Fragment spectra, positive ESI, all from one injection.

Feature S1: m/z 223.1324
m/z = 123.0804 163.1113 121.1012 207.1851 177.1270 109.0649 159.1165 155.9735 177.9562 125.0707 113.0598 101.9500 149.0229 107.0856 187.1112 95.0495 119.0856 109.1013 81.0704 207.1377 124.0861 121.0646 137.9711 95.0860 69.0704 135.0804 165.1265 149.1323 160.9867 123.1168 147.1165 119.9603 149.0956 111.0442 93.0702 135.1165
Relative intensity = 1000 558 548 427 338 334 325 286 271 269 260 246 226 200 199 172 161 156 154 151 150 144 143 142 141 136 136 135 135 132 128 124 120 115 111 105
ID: Small ions: 159.1165 C12H15+, 149.1323 C11H17+, 147.1165 C11H15+, 135.1165 C10H15+, 123.1168 C9H15+, 121.1012 C9H13+, 119.0856 C9H11+, 113.0598 C6H9O2+, 111.0442 C6H7O2+, 109.1013 C8H13+, 109.0649 C7H9O+, 107.0856 C8H11+, 95.0860 C7H11+, 95.0495 C6H7O+, 93.0702 C7H9+, 81.0704 C6H9+, 69.0704 C5H9+. RT 785 s.

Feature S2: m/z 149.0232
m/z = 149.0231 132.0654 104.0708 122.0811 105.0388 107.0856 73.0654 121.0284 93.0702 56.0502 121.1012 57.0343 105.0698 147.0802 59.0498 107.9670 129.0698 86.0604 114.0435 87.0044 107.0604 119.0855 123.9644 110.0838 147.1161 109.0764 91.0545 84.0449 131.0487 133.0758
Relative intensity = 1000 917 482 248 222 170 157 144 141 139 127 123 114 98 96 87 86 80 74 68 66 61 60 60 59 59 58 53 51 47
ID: Small ions: 86.0604 C4H8NO+, 84.0449 C4H6NO+, 57.0343 C3H5O+. RT 782 s.

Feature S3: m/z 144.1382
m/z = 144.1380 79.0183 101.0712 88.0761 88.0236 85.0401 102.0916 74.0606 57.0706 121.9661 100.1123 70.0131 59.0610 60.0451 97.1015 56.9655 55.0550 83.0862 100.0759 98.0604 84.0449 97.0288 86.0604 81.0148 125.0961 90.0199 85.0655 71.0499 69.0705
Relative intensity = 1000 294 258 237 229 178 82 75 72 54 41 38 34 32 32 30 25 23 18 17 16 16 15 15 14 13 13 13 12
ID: Small ions: 102.0916 C5H12NO+, 100.1123 C6H14N+, 100.0759 C5H10NO+, 97.1015 C7H13+, 88.0761 C4H10NO+, 86.0604 C4H8NO+, 83.0862 C6H11+, 74.0606 C3H8NO+, 60.0451 C2H6NO+, 57.0706 C4H9+, 55.0550 C4H7+. RT 779 s.

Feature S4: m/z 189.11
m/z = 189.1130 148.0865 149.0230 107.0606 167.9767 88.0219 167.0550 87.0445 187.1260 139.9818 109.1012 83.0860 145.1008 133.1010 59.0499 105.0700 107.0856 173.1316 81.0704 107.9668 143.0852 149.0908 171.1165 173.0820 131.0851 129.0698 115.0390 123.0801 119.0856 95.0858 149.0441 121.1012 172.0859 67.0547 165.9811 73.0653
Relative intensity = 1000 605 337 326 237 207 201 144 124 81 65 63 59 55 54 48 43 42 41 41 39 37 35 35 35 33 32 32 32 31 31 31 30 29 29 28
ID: Small ions: 115.0390 C5H7O3+, 107.0606 C6H7N2+. RT 782 s.

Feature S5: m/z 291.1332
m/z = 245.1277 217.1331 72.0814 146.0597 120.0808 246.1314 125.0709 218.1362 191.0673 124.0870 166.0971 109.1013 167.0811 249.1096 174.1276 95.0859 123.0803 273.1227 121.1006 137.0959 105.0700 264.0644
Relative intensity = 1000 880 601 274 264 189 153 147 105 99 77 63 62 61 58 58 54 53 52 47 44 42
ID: Small ions: 174.1276 C12H16N+, 124.0870 C6H10N3+, 120.0808 C8H10N+, 109.1013 C8H13+, 95.0859 C7H11+, 72.0814 C4H10N+. Often a marker: 120.0808 (phenylalanine immonium); isomers are possible. RT 774 s.

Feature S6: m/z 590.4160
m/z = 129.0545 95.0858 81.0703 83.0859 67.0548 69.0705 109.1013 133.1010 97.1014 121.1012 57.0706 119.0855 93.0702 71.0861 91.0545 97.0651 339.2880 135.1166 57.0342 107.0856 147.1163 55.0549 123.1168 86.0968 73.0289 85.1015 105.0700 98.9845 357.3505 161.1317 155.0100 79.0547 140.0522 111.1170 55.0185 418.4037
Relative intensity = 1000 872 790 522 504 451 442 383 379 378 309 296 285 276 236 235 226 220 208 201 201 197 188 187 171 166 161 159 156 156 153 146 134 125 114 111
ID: Small ions: 135.1166 C10H15+, 133.1010 C10H13+, 123.1168 C9H15+, 121.1012 C9H13+, 119.0855 C9H11+, 111.1170 C8H15+, 109.1013 C8H13+, 107.0856 C8H11+, 105.0700 C8H9+, 97.1014 C7H13+, 97.0651 C6H9O+, 95.0858 C7H11+, 93.0702 C7H9+, 91.0545 C7H7+, 86.0968 C5H12N+, 85.1015 C6H13+, 83.0859 C6H11+, 81.0703 C6H9+, 79.0547 C6H7+, 73.0289 C3H5O2+, 71.0861 C5H11+, 69.0705 C5H9+, 67.0548 C5H7+, 57.0706 C4H9+, 57.0342 C3H5O+, 55.0549 C4H7+, 55.0185 C3H3O+. Often a marker: 91.0545 (benzyl or tropylium), 86.0968 (leucine or isoleucine immonium); isomers are possible. RT 784 s.

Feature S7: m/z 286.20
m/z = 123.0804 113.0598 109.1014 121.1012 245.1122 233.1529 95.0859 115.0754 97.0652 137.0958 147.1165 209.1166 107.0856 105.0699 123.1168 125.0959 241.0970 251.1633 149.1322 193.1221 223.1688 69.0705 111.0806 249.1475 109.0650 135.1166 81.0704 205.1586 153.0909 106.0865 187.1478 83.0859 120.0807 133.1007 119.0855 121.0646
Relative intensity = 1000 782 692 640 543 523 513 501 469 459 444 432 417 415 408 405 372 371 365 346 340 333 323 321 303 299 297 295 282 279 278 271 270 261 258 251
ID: Small ions: 149.1322 C11H17+, 135.1166 C10H15+, 123.1168 C9H15+, 121.1012 C9H13+, 115.0754 C6H11O2+, 113.0598 C6H9O2+, 111.0806 C7H11O+, 109.1014 C8H13+, 109.0650 C7H9O+, 107.0856 C8H11+, 106.0865 C4H12NO2+, 97.0652 C6H9O+, 95.0859 C7H11+, 83.0859 C6H11+, 81.0704 C6H9+, 69.0705 C5H9+. RT 784 s.

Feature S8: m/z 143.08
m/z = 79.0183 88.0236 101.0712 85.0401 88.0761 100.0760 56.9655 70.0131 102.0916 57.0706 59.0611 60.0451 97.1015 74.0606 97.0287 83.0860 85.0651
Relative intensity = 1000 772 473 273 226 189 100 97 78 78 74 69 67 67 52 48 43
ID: Small ions: 101.0712 C4H9N2O+, 100.0760 C5H10NO+, 97.0287 C5H5O2+, 88.0761 C4H10NO+, 85.0401 C3H5N2O+, 74.0606 C3H8NO+, 60.0451 C2H6NO+, 59.0611 C2H7N2+. RT 784 s.

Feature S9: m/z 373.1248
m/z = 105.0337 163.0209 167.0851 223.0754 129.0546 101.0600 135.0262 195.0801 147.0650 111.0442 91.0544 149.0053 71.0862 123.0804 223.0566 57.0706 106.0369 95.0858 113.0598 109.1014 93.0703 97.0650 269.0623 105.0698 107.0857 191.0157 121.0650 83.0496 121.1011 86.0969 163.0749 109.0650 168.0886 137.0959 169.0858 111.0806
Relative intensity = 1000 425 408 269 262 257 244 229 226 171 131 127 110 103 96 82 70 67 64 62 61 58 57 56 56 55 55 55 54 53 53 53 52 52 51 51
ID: Small ions: 121.1011 C9H13+, 121.0650 C8H9O+, 113.0598 C6H9O2+, 111.0806 C7H11O+, 111.0442 C6H7O2+, 109.1014 C8H13+, 109.0650 C7H9O+, 107.0857 C8H11+, 105.0698 C8H9+, 101.0600 C5H9O2+, 97.0650 C6H9O+, 95.0858 C7H11+, 93.0703 C7H9+, 91.0544 C7H7+, 86.0969 C5H12N+, 83.0496 C5H7O+, 71.0862 C5H11+, 57.0706 C4H9+. RT 773 s.

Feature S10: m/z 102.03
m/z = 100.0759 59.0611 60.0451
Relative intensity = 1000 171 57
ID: Unassigned. RT 767 s.

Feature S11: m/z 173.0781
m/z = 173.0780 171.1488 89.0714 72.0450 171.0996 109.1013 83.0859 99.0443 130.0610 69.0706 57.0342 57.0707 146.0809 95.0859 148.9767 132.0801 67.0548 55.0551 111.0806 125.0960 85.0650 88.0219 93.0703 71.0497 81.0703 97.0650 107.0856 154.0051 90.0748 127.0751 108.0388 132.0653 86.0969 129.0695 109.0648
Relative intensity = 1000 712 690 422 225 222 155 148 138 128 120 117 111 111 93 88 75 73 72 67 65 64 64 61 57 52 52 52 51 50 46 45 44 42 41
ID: Small ions: 132.0653 C5H10NO3+, 99.0443 C5H7O2+, 57.0707 C4H9+. RT 775 s.

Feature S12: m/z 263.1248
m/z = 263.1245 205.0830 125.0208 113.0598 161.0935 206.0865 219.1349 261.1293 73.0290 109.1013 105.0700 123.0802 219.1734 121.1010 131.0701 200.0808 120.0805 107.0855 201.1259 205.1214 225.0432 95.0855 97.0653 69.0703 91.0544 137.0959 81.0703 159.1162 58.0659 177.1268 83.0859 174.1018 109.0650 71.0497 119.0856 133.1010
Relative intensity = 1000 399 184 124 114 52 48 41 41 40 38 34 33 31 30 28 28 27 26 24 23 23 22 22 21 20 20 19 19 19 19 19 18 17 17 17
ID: Small ions: 121.1010 C9H13+, 120.0805 C8H10N+, 113.0598 C6H9O2+, 109.1013 C8H13+, 107.0855 C8H11+, 105.0700 C8H9+, 97.0653 C6H9O+, 95.0855 C7H11+, 91.0544 C7H7+, 73.0290 C3H5O2+, 69.0703 C5H9+. RT 770 s.

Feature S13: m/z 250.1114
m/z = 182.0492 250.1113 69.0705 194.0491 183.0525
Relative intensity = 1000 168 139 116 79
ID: Small ions: 69.0705 C5H9+. RT 767 s.

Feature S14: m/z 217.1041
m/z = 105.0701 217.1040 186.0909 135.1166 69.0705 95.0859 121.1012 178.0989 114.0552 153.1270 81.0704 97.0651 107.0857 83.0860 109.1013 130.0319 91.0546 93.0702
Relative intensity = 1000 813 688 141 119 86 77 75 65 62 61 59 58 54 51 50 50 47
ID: Small ions: 107.0857 C8H11+, 105.0701 C8H9+, 81.0704 C6H9+. RT 766 s.

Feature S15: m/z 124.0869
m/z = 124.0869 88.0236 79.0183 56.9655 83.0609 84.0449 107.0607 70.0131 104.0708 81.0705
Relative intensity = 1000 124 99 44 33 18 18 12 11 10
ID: Small ions: 107.0607 C6H7N2+, 83.0609 C4H7N2+, 81.0705 C6H9+. RT 768 s.

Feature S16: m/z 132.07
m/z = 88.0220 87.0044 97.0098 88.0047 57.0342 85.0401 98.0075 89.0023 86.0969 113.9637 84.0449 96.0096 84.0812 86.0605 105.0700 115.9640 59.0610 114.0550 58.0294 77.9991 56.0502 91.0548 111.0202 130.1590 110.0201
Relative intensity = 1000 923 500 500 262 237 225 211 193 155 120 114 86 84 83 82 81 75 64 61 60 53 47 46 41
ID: Small ions: 91.0548 C7H7+, 86.0969 C5H12N+. Often a marker: 86.0969 (leucine or isoleucine immonium); isomers are possible. RT 786 s.

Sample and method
Organism: Nostoc punctiforme
MS platform: Q Exactive
Preparation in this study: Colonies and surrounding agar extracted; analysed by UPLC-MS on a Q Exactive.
Medium: BG110 agar (no nitrogen)
Genotype: wild type
Strain: ATCC 29133 (PCC 73102)
Extract: colony and surrounding agar
Dataset: Nostoc punctiforme ATCC 29133
